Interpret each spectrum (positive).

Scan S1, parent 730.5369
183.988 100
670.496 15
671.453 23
Best ion formula, uncertain: C40H77NO8P+. tR 50.2 min.

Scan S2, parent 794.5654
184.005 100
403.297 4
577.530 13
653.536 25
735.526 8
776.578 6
Best ion formula, uncertain: C45H81NO8P+. This scan alone may not settle the call. Some main peaks are unassigned, so the spectrum may be mixed. tR 50.4 min.

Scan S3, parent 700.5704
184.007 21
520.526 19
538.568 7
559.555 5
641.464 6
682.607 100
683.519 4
Best ion formula, uncertain: C40H78NO8+. This scan alone may not settle the call. Some main peaks are unassigned, so the spectrum may be mixed. tR 50.7 min.

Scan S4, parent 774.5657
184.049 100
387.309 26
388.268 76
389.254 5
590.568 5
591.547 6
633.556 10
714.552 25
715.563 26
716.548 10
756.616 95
A weak lead: PS 36:0, C42H82NO10P, [M+H-H2O]+. This scan alone may not settle the call. (p = 0.64). tR 52.5 min.
Assigned peaks: 387.309 = C22H43O5+; 388.268 = C20H38NO6+; 591.547 = C35H76O4P+; 633.556 = C37H78O5P+; 715.563 = C41H80O7P+

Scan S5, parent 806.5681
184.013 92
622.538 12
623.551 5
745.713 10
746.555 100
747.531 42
Best ion formula, uncertain: C46H81NO8P+. This scan alone may not settle the call. (p = 0.69). tR 51.7 min.
Assigned peaks: 623.551 = C39H76O3P+; 747.531 = C44H76O7P+

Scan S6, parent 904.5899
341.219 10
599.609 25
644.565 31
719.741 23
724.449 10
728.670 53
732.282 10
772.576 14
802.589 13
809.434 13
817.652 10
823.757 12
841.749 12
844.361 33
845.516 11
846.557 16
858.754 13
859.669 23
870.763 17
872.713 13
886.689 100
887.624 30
Best ion formula, uncertain: C47H87NO13P+. Some main peaks are unassigned, so the spectrum may be mixed. tR 50.1 min.

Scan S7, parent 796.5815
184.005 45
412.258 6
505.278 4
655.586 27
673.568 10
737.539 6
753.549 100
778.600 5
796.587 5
Best ion formula, uncertain: C45H83NO8P+. This scan alone may not settle the call. tR 53.6 min.

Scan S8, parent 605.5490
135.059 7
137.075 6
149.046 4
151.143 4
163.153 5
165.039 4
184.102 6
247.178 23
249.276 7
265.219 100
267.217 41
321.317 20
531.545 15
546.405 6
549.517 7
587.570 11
Best ion formula, uncertain: C39H73O4+. tR 51.5 min.

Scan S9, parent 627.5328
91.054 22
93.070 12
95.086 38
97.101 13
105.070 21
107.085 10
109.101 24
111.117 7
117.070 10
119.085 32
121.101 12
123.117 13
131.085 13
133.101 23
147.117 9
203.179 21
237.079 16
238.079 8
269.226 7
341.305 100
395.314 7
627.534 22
Best ion formula, uncertain: C41H71O4+. tR 50.3 min.
Assigned peaks: 91.054 = C7H7+; 93.070 = C7H9+; 95.086 = C7H11+; 97.101 = C7H13+; 105.070 = C8H9+; 107.085 = C8H11+; 109.101 = C8H13+; 111.117 = C8H15+; 117.070 = C9H9+; 119.085 = C9H11+; 121.101 = C9H13+; 123.117 = C9H15+; 131.085 = C10H11+; 133.101 = C10H13+; 147.117 = C11H15+; 203.179 = C15H23+; 269.226 = C20H29+; 341.305 = C21H41O3+; 395.314 = C24H43O4+; 627.534 = C41H71O4+ precursor

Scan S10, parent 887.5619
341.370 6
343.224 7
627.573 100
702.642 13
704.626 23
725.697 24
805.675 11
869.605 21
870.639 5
Probably PI 38:4, C47H83O13P, as [M+H]+. This scan alone may not settle the call. (p = 0.71). tR 50.0 min.
Assigned peaks: 343.224 = C15H36O6P+; 627.573 = C42H75O3+

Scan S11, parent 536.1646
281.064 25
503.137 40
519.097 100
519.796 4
Reads as siloxane background ion. This scan alone may not settle the call. (p = 0.93). tR 53.7 min.

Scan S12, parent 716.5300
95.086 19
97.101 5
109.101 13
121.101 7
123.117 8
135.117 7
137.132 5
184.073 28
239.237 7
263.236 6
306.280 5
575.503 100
Tentative formulas, best first: C39H74NO10+ (100% of fragment height). If C39H74NO10+: main product ions: 575.503 C37H67O4+, 306.280 C20H36NO+, 263.236 C18H31O+, 239.237 C16H31O+, 137.132 C10H17+, 135.117 C10H15+, 123.117 C9H15+, 121.101 C9H13+, 109.101 C8H13+, 97.101 C7H13+, 95.086 C7H11+. tR 52.3 min.

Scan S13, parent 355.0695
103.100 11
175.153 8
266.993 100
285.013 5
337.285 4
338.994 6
Reads as siloxane background ion. This scan alone may not settle the call. (p = 0.93). tR 53.0 min.

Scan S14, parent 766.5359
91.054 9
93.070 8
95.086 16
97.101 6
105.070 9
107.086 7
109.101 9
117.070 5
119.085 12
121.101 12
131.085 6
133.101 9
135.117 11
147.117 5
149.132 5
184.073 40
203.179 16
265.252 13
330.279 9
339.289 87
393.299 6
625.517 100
Ion formula C43H77NO8P+; adduct and structure open. Likely class: Glycerophospholipids. (p = 1.00). tR 53.4 min.
Assigned peaks: 91.054 = C7H7+; 93.070 = C7H9+; 95.086 = C7H11+; 97.101 = C7H13+; 105.070 = C8H9+; 107.086 = C8H11+; 109.101 = C8H13+; 117.070 = C9H9+; 119.085 = C9H11+; 121.101 = C9H13+; 131.085 = C10H11+; 133.101 = C10H13+; 135.117 = C10H15+; 147.117 = C11H15+; 149.132 = C11H17+; 184.073 = C5H15NO4P+; 203.179 = C15H23+; 265.252 = C18H33O+; 330.279 = C22H36NO+; 339.289 = C21H39O3+; 393.299 = C24H41O4+

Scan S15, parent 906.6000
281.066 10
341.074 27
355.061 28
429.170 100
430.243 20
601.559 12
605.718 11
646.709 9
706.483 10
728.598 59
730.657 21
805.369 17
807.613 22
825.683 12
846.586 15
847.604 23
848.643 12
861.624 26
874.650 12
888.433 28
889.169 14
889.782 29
Best ion formula, uncertain: C47H87NO13P+. What was isolated is the M+2 isotope of that ion. tR 50.3 min.

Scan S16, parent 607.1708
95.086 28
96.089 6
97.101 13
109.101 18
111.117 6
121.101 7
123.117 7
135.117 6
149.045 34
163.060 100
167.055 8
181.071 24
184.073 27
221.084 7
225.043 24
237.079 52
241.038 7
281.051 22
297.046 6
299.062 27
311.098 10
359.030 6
Low-mass fragments fit 135.117 C10H15+, 123.117 C9H15+, 121.101 C9H13+, 111.117 C8H15+, 109.101 C8H13+, 97.101 C7H13+, 95.086 C7H11+. tR 51.3 min.

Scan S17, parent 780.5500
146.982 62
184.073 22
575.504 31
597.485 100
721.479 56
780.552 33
Ion C42H80NNaO8P+, likely [M+Na]+ of C42H80NO8P; structure open. Likely class: Glycerophospholipids. (p = 0.83). tR 52.1 min.
Assigned peaks: 146.982 = C2H5NaO4P+; 721.479 = C39H71NaO8P+; 780.552 = C42H80NNaO8P+ precursor

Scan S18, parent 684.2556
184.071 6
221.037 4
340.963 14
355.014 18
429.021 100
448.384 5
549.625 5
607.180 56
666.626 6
Reads as siloxane background ion. This scan alone may not settle the call. (p = 0.93). tR 51.3 min.

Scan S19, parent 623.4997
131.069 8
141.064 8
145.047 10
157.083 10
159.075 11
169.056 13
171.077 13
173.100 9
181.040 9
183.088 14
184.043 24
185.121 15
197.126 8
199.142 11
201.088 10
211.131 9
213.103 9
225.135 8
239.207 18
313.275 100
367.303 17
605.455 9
Ion formula C41H67O4+; adduct and structure open. This scan alone may not settle the call. tR 51.4 min.

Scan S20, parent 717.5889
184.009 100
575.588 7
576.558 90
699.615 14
Best ion formula, uncertain: C40H82N2O6P+. This scan alone may not settle the call. tR 51.9 min.

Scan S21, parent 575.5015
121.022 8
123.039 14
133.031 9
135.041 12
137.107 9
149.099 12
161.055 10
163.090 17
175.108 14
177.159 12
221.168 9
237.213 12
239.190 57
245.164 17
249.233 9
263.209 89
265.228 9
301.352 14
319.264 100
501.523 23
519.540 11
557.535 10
Best ion formula, uncertain: C37H67O4+. tR 52.5 min.

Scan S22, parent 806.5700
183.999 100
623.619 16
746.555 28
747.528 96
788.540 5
Best ion formula, uncertain: C46H81NO8P+. This scan alone may not settle the call. tR 52.8 min.

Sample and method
Species: Mus musculus
Instrument: LTQ Orbitrap Velos
Sample: material: lung; time: 2 days; method: lipidomics LC-MS/MS positive mode, LTQ Orbitrap Velos
Project: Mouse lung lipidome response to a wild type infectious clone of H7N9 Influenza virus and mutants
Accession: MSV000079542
